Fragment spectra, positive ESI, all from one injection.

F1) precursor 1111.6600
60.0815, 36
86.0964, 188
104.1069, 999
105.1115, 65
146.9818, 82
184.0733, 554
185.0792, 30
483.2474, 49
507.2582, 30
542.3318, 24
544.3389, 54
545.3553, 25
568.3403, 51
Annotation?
Fragments with one fitting formula: 104.1069 C5H14NO+, 86.0964 C5H12N+. Commonly read as 104.1069 (choline), though other structures fit. RT 5.0 min.

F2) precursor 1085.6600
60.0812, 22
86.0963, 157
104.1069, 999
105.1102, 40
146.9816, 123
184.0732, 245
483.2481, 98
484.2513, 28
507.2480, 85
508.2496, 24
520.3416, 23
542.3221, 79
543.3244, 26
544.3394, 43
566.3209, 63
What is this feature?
Tentative composition C54H100N2NaO14P2+. Estimated probability 0.64. RT 5.1 min.
Annotated peaks: m/z 86.0963 C5H12N+; m/z 104.1069 C5H14NO+; m/z 146.9816 C2H5NaO4P+

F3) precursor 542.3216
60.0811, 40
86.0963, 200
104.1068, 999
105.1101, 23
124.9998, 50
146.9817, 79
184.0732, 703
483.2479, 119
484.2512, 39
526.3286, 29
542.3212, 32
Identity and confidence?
Likely the lipid LPC 20:5 (C28H48NO7P, [M+H]+). Estimated probability 0.80. RT 5.1 min.
Annotated peaks: m/z 60.0811 C3H10N+; m/z 86.0963 C5H12N+; m/z 104.1068 C5H14NO+; m/z 124.9998 C2H6O4P+; m/z 184.0732 C5H15NO4P+; m/z 483.2479 C25H40O7P+ loss of C3H9N; m/z 542.3212 precursor

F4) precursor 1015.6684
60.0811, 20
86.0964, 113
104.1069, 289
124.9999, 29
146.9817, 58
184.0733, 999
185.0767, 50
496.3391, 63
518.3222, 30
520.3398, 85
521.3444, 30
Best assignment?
Tentative composition C48H100N2NaO14P2+. The selected precursor is its M+2 isotope peak. Estimated probability 0.59. RT 5.1 min.

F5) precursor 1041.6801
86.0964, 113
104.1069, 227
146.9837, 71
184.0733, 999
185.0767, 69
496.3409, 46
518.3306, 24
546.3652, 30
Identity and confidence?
Tentative composition C52H101N2O14P2+. The selected precursor is its M+2 isotope peak. Estimated probability 0.71. RT 5.1 min.

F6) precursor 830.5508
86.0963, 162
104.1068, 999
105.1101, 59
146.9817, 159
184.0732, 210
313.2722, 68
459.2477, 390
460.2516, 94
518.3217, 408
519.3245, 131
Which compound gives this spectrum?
Tentatively CCCCCCCCCCCCCCCC(=O)OCC(COP(=O)([O-])OCC[N+](C)(C)C)OC(=O)CCCCCCCC1OOC(CCCCCCCC)O1 or a related isomer (C42H82NO11P, [M+Na]+). Estimated probability 0.51. RT 5.1 min.
Annotated peaks: m/z 86.0963 C5H12N+; m/z 104.1068 C5H14NO+; m/z 146.9817 C2H5NaO4P+; m/z 313.2722 C19H37O3+
Candidates for C42H82NO11P [M+Na]+, with the chance of each: CCCCCCCCCCCCCCCC(=O)OCC(COP(=O)([O-])OCC[N+](C)(C)C)OC(=O)CCCCCCCC1OOC(CCCCCCCC)O1, p=0.38; none of these, p=0.62

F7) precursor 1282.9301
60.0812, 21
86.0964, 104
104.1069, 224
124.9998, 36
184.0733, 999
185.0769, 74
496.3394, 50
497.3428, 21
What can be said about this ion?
Fragments with one fitting formula: 104.1069 C5H14NO+, 86.0964 C5H12N+. Commonly read as 104.1069 (choline), though other structures fit. RT 5.1 min.

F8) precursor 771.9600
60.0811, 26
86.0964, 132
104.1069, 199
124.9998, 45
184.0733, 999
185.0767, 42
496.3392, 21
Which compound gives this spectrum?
Fragments with one fitting formula: 104.1069 C5H14NO+, 86.0964 C5H12N+. Commonly read as 104.1069 (choline), though other structures fit. RT 5.1 min.

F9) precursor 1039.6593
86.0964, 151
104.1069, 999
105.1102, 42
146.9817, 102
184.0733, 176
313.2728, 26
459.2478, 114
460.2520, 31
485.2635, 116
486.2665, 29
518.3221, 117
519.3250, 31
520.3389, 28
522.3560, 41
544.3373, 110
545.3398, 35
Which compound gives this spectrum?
Fragments with one fitting formula: 104.1069 C5H14NO+, 86.0964 C5H12N+. Commonly read as 104.1069 (choline), though other structures fit. RT 5.2 min.

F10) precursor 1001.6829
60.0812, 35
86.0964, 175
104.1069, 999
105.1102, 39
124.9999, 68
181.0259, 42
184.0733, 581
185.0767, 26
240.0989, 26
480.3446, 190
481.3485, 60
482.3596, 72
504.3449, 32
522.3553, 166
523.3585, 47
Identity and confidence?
Fragments with one fitting formula: 104.1069 C5H14NO+, 86.0964 C5H12N+. Commonly read as 104.1069 (choline), though other structures fit. RT 5.2 min.

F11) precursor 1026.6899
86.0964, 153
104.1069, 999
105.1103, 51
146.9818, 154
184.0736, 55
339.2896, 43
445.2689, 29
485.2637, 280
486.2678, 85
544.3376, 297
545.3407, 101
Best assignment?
Fragments with one fitting formula: 104.1069 C5H14NO+, 86.0964 C5H12N+. Commonly read as 104.1069 (choline), though other structures fit. RT 5.2 min.

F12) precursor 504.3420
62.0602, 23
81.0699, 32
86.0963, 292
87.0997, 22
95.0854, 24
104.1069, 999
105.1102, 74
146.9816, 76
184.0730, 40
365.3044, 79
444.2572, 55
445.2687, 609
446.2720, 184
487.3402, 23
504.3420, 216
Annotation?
Tentatively the lipid LPC O-16:0 (C24H52NO6P, [M+Na]+). Estimated probability 0.63. RT 5.2 min.
Annotated peaks: m/z 86.0963 C5H12N+; m/z 104.1069 C5H14NO+; m/z 146.9816 C2H5NaO4P+; m/z 445.2687 C21H43NaO6P+ loss of C3H9N; m/z 504.3420 precursor

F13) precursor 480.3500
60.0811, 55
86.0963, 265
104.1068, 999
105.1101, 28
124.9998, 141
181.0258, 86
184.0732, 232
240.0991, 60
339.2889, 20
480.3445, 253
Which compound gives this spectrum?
Fragments with one fitting formula: 104.1068 C5H14NO+, 86.0963 C5H12N+, 60.0811 C3H10N+. Commonly read as 104.1068 (choline), though other structures fit. RT 5.2 min.

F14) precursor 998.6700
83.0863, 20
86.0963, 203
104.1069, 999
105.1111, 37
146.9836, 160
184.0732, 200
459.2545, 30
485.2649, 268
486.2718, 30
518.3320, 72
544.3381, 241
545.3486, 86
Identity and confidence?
Fragments with one fitting formula: 104.1069 C5H14NO+, 86.0963 C5H12N+. Commonly read as 104.1069 (choline), though other structures fit. RT 5.2 min.

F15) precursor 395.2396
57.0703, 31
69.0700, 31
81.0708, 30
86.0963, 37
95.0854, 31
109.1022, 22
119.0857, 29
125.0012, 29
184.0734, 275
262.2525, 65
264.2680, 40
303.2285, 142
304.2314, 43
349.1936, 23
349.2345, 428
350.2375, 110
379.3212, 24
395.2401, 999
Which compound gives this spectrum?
Neutral losses: CH2O2 to 349.2345. Fragments with one fitting formula: 119.0857 C9H11+, 109.1022 C8H13+, 95.0854 C7H11+, 86.0963 C5H12N+, 81.0708 C6H9+, 69.0700 C5H9+, 57.0703 C4H9+. RT 5.3 min.

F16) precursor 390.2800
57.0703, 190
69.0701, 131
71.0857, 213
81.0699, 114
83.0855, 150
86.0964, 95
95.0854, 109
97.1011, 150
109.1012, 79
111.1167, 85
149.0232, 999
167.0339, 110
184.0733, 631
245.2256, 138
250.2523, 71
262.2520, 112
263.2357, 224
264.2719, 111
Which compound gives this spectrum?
Fragments with one fitting formula: 111.1167 C8H15+, 109.1012 C8H13+, 97.1011 C7H13+, 95.0854 C7H11+, 86.0964 C5H12N+, 83.0855 C6H11+, 81.0699 C6H9+, 71.0857 C5H11+, 69.0701 C5H9+, 57.0703 C4H9+. RT 5.3 min.

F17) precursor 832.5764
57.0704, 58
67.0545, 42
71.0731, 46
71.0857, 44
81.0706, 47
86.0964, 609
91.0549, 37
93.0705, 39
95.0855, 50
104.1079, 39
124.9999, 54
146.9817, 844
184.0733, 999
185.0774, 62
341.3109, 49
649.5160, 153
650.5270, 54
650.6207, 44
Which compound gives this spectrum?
Tentative composition C46H84NNaO8P+. Estimated probability 0.81. RT 5.3 min.
Annotated peaks: m/z 57.0704 C4H9+; m/z 67.0545 C5H7+; m/z 71.0857 C5H11+; m/z 81.0706 C6H9+; m/z 86.0964 C5H12N+; m/z 95.0855 C7H11+; m/z 146.9817 C2H5NaO4P+

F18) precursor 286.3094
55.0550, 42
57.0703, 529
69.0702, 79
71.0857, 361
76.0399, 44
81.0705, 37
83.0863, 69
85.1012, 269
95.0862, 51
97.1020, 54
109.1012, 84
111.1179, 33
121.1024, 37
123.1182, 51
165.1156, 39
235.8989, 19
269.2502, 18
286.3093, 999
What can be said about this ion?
Tentative composition C18H40NO+. A better scan would help confirm this. Estimated probability 0.73. RT 5.3 min.
Annotated peaks: m/z 55.0550 C4H7+; m/z 57.0703 C4H9+; m/z 69.0702 C5H9+; m/z 71.0857 C5H11+; m/z 81.0705 C6H9+; m/z 83.0863 C6H11+; m/z 85.1012 C6H13+; m/z 95.0862 C7H11+; m/z 97.1020 C7H13+; m/z 109.1012 C8H13+; m/z 111.1179 C8H15+; m/z 286.3093 precursor

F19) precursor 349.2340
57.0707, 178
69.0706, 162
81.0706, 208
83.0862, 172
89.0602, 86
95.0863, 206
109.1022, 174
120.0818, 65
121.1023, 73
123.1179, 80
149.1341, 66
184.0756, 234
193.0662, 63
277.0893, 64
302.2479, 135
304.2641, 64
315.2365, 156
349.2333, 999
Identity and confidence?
Fragments with one fitting formula: 123.1179 C9H15+, 120.0818 C8H10N+, 109.1022 C8H13+, 95.0863 C7H11+, 89.0602 C4H9O2+, 83.0862 C6H11+, 81.0706 C6H9+, 69.0706 C5H9+, 57.0707 C4H9+. Commonly read as 120.0818 (phenylalanine immonium), 89.0602 (polyethylene glycol unit), though other structures fit. RT 5.3 min.

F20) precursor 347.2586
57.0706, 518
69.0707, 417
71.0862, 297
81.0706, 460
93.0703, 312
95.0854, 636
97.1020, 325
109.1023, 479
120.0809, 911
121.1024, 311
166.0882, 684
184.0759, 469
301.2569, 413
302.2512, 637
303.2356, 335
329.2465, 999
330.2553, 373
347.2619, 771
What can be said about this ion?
Neutral losses: H2O to 329.2465. Fragments with one fitting formula: 120.0809 C8H10N+, 109.1023 C8H13+, 97.1020 C7H13+, 95.0854 C7H11+, 93.0703 C7H9+, 81.0706 C6H9+, 71.0862 C5H11+, 69.0707 C5H9+, 57.0706 C4H9+. Commonly read as 120.0809 (phenylalanine immonium), though other structures fit. RT 5.3 min.

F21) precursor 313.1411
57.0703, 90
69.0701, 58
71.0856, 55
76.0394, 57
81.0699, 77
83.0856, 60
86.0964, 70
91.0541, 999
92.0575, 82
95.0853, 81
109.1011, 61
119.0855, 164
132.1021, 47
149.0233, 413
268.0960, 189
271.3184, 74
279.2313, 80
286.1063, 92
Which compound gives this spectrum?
Tentatively Benzyl butyl phthalate, CCCCOC(=O)c1ccccc1C(=O)OCc1ccccc1 or a related isomer (C19H20O4, [M+H]+). A better scan would help confirm this. Estimated probability 0.64. RT 5.3 min.
Annotated peaks: m/z 57.0703 C4H9+; m/z 69.0701 C5H9+; m/z 71.0856 C5H11+; m/z 81.0699 C6H9+; m/z 83.0856 C6H11+; m/z 91.0541 C7H7+; m/z 95.0853 C7H11+; m/z 109.1011 C8H13+; m/z 119.0855 C9H11+; m/z 149.0233 C8H5O3+
Candidates for C19H20O4 [M+H]+, with the chance of each: Benzyl butyl phthalate, CCCCOC(=O)c1ccccc1C(=O)OCc1ccccc1, p=0.29; none of these, p=0.71

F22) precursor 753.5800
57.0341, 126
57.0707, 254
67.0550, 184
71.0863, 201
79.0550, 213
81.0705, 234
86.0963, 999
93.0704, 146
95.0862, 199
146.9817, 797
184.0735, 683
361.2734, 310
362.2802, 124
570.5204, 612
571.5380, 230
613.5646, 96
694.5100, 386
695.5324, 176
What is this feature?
Neutral losses: C3H9N to 694.5100. Fragments with one fitting formula: 95.0862 C7H11+, 93.0704 C7H9+, 86.0963 C5H12N+, 81.0705 C6H9+, 79.0550 C6H7+, 71.0863 C5H11+, 67.0550 C5H7+, 57.0707 C4H9+, 57.0341 C3H5O+. RT 5.3 min.

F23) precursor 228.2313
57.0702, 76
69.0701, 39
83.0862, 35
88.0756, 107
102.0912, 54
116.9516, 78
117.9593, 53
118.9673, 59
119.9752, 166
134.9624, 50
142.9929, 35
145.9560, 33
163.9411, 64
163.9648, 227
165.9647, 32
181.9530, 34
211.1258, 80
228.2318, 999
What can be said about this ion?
Composition C14H30NO+; not identified further. A better scan would help confirm this. RT 5.3 min.

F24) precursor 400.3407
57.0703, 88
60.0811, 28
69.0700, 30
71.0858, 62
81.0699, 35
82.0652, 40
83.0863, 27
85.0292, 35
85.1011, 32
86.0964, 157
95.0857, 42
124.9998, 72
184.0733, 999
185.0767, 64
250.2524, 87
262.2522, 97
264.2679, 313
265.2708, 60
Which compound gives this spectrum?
Fragments with one fitting formula: 86.0964 C5H12N+, 71.0858 C5H11+, 57.0703 C4H9+. RT 5.3 min.

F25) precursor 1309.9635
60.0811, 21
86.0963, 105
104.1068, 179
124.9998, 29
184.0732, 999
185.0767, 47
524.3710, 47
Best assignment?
Fragments with one fitting formula: 104.1068 C5H14NO+, 86.0963 C5H12N+. Commonly read as 104.1068 (choline), though other structures fit. RT 5.3 min.

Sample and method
Organism or sample type: Homo sapiens
MS platform: Q Exactive
Preparation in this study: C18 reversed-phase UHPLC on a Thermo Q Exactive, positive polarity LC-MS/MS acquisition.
Material: blood plasma
Method: C18 RP-UHPLC, positive mode, Q Exactive
Title: ONR HumanStudy
